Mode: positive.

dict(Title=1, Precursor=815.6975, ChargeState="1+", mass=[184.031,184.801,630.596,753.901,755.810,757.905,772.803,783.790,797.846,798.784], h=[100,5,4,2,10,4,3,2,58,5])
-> Probably SM 42:1;O2, C47H95N2O6P, as [M+H]+. A better scan would help confirm this. (p = 0.72). Retention time: 4824 s.

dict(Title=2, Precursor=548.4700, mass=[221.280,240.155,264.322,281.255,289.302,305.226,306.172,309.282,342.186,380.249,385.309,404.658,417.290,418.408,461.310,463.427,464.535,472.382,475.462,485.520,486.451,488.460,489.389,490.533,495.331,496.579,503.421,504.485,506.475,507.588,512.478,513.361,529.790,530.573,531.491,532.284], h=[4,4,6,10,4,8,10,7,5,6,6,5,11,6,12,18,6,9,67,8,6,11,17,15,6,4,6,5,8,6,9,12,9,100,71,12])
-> Best ion formula, uncertain: C34H62NO4+. A better scan would help confirm this. Retention time: 4825 s.

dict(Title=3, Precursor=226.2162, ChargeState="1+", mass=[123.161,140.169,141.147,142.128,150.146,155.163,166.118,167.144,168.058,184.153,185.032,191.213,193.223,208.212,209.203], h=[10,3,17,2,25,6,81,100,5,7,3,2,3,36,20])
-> Best ion formula, uncertain: C14H28NO+. Much of the strong signal is not assigned to this ion. Retention time: 4838 s.

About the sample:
Sample origin: Homo sapiens
Mass spectrometer: LTQ Orbitrap Velos
Time: 36 h
Method: lipidomics LC-MS/MS, HSST3 column, positive mode
Treatment: icMERS-CoV infection
Material: primary lung fibroblasts
Study: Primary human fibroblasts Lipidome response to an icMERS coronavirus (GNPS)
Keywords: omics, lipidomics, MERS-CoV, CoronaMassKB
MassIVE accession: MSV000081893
